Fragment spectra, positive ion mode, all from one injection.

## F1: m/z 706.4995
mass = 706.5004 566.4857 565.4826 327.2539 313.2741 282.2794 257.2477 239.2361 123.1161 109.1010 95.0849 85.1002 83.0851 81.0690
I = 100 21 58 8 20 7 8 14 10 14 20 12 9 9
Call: [M+H]+ of C37H72NO9P; a weak lead is CCCCCCCCCCCCCCCC(=O)NCCOP(=O)(O)OCC(COC(=O)CCCCC)OC(=O)CCCCCCCCC or something close to it. Class: Glycerophospholipids. tR 19.2 min.
Peaks:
  81.0690: C6H9+
  83.0851: C6H11+
  85.1002: C6H13+
  95.0849: C7H11+
  109.1010: C8H13+
  123.1161: C9H15+
  239.2361: C16H31O+
  257.2477: C16H33O2+
  282.2794: C18H36NO+
  313.2741: C19H37O3+
  565.4826: C35H65O5+
  706.5004: C37H73NO9P+ (precursor)

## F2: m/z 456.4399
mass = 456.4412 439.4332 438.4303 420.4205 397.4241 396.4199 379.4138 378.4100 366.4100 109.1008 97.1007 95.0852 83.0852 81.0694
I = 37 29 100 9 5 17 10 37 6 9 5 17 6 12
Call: Probably Cer 28:0;O2, C28H57NO3, as [M+H]+. tR 19.2 min.
Peaks:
  81.0694: C6H9+
  83.0852: C6H11+
  95.0852: C7H11+
  97.1007: C7H13+
  109.1008: C8H13+
  366.4100: C25H52N+
  378.4100: C26H52N+
  396.4199: C26H54NO+
  420.4205: C28H54NO+
  438.4303: C28H56NO2+
  456.4412: C28H58NO3+ (precursor)

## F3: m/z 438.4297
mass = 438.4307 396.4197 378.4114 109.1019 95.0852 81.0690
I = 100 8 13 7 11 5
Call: Composition C28H56NO2+; not identified further. This ion alone may not settle the call. tR 19.2 min.
Peaks:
  81.0690: C6H9+
  95.0852: C7H11+
  109.1019: C8H13+
  396.4197: C26H54NO+
  438.4307: C28H56NO2+ (precursor)

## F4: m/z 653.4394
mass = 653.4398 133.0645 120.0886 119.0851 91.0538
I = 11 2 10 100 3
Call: Tentative composition C40H61O7+. This ion alone may not settle the call. tR 19.3 min.
Peaks:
  119.0851: C9H11+
  653.4398: C40H61O7+ (precursor)

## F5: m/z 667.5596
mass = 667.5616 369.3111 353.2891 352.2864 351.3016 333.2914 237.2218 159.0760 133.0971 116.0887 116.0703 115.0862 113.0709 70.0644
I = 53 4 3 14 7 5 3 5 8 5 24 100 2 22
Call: C39H75N2O6+; most likely C39H74N2O6 as [M+H]+. No structure assigned. Class: Carboxylic acids and derivatives. tR 19.7 min.
Ranked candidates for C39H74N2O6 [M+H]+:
  CCCCCCC=CCCCCCCCC(O)CC(=O)OC(CCCCCCCCCCCCC)CC(=O)NC(CCCN)C(=O)O (in silico) 0.11
  other 0.89
Peaks:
  70.0644: C4H8N+
  115.0862: C5H11N2O+
  116.0703: C5H10NO2+
  133.0971: C5H13N2O2+
  159.0760: C6H11N2O3+
  352.2864: C24H36N2+•
  369.3111: C21H41N2O3+
  667.5616: C39H75N2O6+ (precursor)

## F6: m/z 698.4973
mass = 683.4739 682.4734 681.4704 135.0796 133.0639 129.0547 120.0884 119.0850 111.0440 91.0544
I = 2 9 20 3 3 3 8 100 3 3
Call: C42H68NO7+; most likely C42H64O7 as [M+NH4]+. No structure assigned. tR 20.1 min.
Ranked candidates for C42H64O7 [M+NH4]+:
  CCCCCCCCCCCCCCCCCC(=O)OCC(O)C1OC(c2ccc(C)c(C)c2)OC2COC(c3ccc(C)c(C)c3)OC21 0.33
  other 0.67
Peaks:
  119.0850: C9H11+
  681.4704: C42H65O7+

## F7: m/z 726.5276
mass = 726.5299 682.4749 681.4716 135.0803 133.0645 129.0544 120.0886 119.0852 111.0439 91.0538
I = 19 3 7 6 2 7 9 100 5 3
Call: Ranked ion formulas (unconfirmed): C44H72NO7+ (90% of fragment height). If right, neutral C44H71NO7, [M+H]+. Assuming C44H72NO7+: fragments: 681.4716 C42H65O7+, 135.0803 C9H11O+, 129.0544 C6H9O3+, 119.0852 C9H11+, 111.0439 C6H7O2+. tR 20.1 min.

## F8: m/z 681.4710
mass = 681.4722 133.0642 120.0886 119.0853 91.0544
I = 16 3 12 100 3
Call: Tentative composition C42H65O7+. This ion alone may not settle the call. tR 20.1 min.
Peaks:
  119.0853: C9H11+
  681.4722: C42H65O7+ (precursor)

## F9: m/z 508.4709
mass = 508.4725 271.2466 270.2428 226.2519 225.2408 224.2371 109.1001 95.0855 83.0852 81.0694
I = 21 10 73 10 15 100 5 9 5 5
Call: Tentative composition C32H62NO3+. tR 20.1 min.
Ranked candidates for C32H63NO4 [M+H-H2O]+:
  CCCCCCCCCCCCCCCC(=O)NC(C(=O)O)C(O)CCCCCCCCCCCCC (in silico) 0.16
  other 0.84
Peaks:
  81.0694: C6H9+
  83.0852: C6H11+
  95.0855: C7H11+
  109.1001: C8H13+
  224.2371: C15H30N+
  226.2519: C15H32N+
  270.2428: C16H32NO2+
  508.4725: C32H62NO3+ (precursor)

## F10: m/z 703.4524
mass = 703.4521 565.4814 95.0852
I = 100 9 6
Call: Tentative composition C42H64NaO7+. This ion alone may not settle the call. tR 20.2 min.

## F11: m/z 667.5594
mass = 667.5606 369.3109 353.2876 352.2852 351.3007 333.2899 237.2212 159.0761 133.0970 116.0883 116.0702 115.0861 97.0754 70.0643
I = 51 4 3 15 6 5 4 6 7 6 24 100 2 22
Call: C39H75N2O6+; most likely C39H74N2O6 as [M+H]+. No structure assigned. Class: Carboxylic acids and derivatives. tR 20.2 min.
Ranked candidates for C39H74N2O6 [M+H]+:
  CCCCCCC=CCCCCCCCC(O)CC(=O)OC(CCCCCCCCCCCCC)CC(=O)NC(CCCN)C(=O)O (in silico) 0.11
  other 0.89
Peaks:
  70.0643: C4H8N+
  115.0861: C5H11N2O+
  116.0702: C5H10NO2+
  133.0970: C5H13N2O2+
  159.0761: C6H11N2O3+
  333.2899: C21H37N2O+
  351.3007: C21H39N2O2+
  352.2852: C21H38NO3+
  667.5606: C39H75N2O6+ (precursor)

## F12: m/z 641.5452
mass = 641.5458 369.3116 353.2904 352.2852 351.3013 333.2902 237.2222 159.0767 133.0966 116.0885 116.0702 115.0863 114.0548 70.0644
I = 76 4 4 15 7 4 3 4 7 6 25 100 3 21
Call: C37H73N2O6+; most likely C37H72N2O6 as [M+H]+. No structure assigned. Class: Carboxylic acids and derivatives. tR 20.4 min.
Peaks:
  70.0644: C4H8N+
  115.0863: C5H11N2O+
  116.0702: C5H10NO2+
  133.0966: C5H13N2O2+
  159.0767: C6H11N2O3+
  333.2902: C21H37N2O+
  352.2852: C21H38NO3+
  369.3116: C21H41N2O3+
  641.5458: C37H73N2O6+ (precursor)

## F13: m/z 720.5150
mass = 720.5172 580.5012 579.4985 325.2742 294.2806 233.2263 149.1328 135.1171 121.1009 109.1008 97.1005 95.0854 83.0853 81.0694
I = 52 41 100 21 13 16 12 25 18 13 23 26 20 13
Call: Tentatively the lipid PE 33:1;O (C38H74NO9P, [M+H]+). tR 20.5 min.
Peaks:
  81.0694: C6H9+
  83.0853: C6H11+
  95.0854: C7H11+
  97.1005: C7H13+
  109.1008: C8H13+
  121.1009: C9H13+
  135.1171: C10H15+
  149.1328: C11H17+
  233.2263: C17H29+
  325.2742: C20H37O3+
  579.4985: C36H67O5+
  720.5172: C38H75NO9P+ (precursor)

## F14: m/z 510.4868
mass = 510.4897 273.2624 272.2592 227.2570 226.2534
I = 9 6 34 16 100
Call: [M+H]+ of C32H63NO3; probably 2-(hexadecanoylamino)hexadecanoic acid, CCCCCCCCCCCCCCCC(=O)NC(CCCCCCCCCCCCCC)C(=O)O or a near isomer. Class: Carboxylic acids and derivatives. tR 21.2 min.
Ranked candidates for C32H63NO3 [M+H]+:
  2-(hexadecanoylamino)hexadecanoic acid, CCCCCCCCCCCCCCCC(=O)NC(CCCCCCCCCCCCCC)C(=O)O 0.79
  other 0.21
Peaks:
  226.2534: C15H32N+
  272.2592: C16H34NO2+
  510.4897: C32H64NO3+ (precursor)

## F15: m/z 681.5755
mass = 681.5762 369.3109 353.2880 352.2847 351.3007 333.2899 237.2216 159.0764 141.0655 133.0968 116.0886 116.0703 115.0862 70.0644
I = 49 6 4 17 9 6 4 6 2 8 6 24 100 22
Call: [M+H]+ of C40H76N2O6; a weak lead is CCCCCCCCCCCCCC(CC(=O)NC(CCCN)C(=O)O)OC(=O)CC(O)CCCCCCCC1CC1CCCCCC or something close to it. Class: Carboxylic acids and derivatives. tR 21.3 min.
Ranked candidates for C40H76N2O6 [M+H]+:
  CCCCCCCCCCCCCC(CC(=O)NC(CCCN)C(=O)O)OC(=O)C(O)CCCCCCCCC1CC1CCCCCC 0.30
  CCCCCCCCCCCCCC(CC(=O)NC(CCCN)C(=O)O)OC(=O)CC(O)CCCCCCCC1CC1CCCCCC 0.30
  other 0.40
Peaks:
  70.0644: C4H8N+
  115.0862: C5H11N2O+
  116.0703: C5H10NO2+
  133.0968: C5H13N2O2+
  159.0764: C6H11N2O3+
  333.2899: C21H37N2O+
  351.3007: C21H39N2O2+
  352.2847: C21H38NO3+
  369.3109: C21H41N2O3+
  681.5762: C40H77N2O6+ (precursor)

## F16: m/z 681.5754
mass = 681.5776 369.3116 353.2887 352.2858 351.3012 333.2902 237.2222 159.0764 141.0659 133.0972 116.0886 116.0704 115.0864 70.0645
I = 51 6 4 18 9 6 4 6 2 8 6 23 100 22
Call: [M+H]+ of C40H76N2O6; a weak lead is CCCCCCCCCCCCCC(CC(=O)NC(CCCN)C(=O)O)OC(=O)CC(O)CCCCCCCC1CC1CCCCCC or something close to it. Class: Carboxylic acids and derivatives. tR 21.7 min.
Ranked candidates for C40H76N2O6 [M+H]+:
  CCCCCCCCCCCCCC(CC(=O)NC(CCCN)C(=O)O)OC(=O)C(O)CCCCCCCCC1CC1CCCCCC 0.30
  CCCCCCCCCCCCCC(CC(=O)NC(CCCN)C(=O)O)OC(=O)CC(O)CCCCCCCC1CC1CCCCCC 0.30
  other 0.40
Peaks:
  70.0645: C4H8N+
  115.0864: C5H11N2O+
  116.0704: C5H10NO2+
  133.0972: C5H13N2O2+
  159.0764: C6H11N2O3+
  333.2902: C21H37N2O+
  681.5776: C40H77N2O6+ (precursor)

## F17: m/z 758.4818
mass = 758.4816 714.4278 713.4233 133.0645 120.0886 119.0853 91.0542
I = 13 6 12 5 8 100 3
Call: Losses from the precursor: C2H7N to 713.4233. Small ions: 119.0853 C9H11+. tR 22.0 min.

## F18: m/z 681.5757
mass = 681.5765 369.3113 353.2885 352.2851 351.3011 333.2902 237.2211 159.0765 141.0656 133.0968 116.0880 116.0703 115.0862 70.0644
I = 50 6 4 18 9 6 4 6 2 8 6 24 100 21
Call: [M+H]+ of C40H76N2O6; a weak lead is CCCCCCCCCCCCCC(CC(=O)NC(CCCN)C(=O)O)OC(=O)CC(O)CCCCCCCC1CC1CCCCCC or something close to it. Class: Carboxylic acids and derivatives. tR 22.3 min.
Ranked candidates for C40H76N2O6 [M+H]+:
  CCCCCCCCCCCCCC(CC(=O)NC(CCCN)C(=O)O)OC(=O)C(O)CCCCCCCCC1CC1CCCCCC 0.30
  CCCCCCCCCCCCCC(CC(=O)NC(CCCN)C(=O)O)OC(=O)CC(O)CCCCCCCC1CC1CCCCCC 0.30
  other 0.40
Peaks:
  70.0644: C4H8N+
  115.0862: C5H11N2O+
  116.0703: C5H10NO2+
  133.0968: C5H13N2O2+
  159.0765: C6H11N2O3+
  333.2902: C21H37N2O+
  352.2851: C21H38NO3+
  369.3113: C21H41N2O3+
  681.5765: C40H77N2O6+ (precursor)

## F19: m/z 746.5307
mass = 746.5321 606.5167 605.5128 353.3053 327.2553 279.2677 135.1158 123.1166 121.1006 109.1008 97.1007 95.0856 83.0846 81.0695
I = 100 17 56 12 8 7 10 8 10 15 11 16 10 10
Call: [M+H]+ of C40H76NO9P; a weak lead is CCCCCCCCC=CCCCCCCCC(=O)OC(COC(=O)CCCCCCCCCCCCCCC)COP(=O)(O)OCC(N)C=O or something close to it. Class: Glycerophospholipids. tR 22.6 min.
Peaks:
  81.0695: C6H9+
  83.0846: C6H11+
  95.0856: C7H11+
  97.1007: C7H13+
  109.1008: C8H13+
  121.1006: C9H13+
  123.1166: C9H15+
  135.1158: C10H15+
  279.2677: C19H35O+
  327.2553: C22H33NO+•
  353.3053: C22H41O3+
  605.5128: C38H69O5+
  746.5321: C40H77NO9P+ (precursor)

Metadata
Organism or sample type: Burkholderia
Mass spectrometer: impact
Run details: medium: LB; time: 48 h; strain: Burkholderia cenocepacia J2315; extract: ethyl acetate; treatment: untreated control
Study: Burkholderia trimethoprim LB
Repository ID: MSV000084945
